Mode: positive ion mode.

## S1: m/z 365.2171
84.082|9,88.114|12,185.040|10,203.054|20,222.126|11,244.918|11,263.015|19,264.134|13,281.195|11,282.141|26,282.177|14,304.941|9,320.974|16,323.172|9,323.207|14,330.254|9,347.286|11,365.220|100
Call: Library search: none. No confident formula. Precursor loses C2H2O to 323.207, C3H6 to 323.172. Retention time: 900 s.

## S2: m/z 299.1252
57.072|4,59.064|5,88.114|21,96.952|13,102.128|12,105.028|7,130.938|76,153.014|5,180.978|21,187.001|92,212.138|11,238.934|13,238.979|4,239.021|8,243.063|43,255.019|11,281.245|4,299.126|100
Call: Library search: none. No confident formula. Precursor loses C4H8 to 243.063. Low-mass fragments fit 102.128 C6H16N+. Retention time: 893 s.

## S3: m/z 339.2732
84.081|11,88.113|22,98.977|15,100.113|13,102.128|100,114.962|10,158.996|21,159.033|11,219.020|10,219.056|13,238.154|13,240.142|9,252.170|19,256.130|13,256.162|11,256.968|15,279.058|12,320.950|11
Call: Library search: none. No confident formula. Low-mass fragments fit 102.128 C6H16N+, 100.113 C6H14N+, 88.113 C5H14N+, 84.081 C5H10N+. Retention time: 814 s.

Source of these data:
Organism or sample type: Homo sapiens
Method: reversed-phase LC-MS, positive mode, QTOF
Clinical group: healthy control
Material: plasma
Treatment: peak exercise
Title: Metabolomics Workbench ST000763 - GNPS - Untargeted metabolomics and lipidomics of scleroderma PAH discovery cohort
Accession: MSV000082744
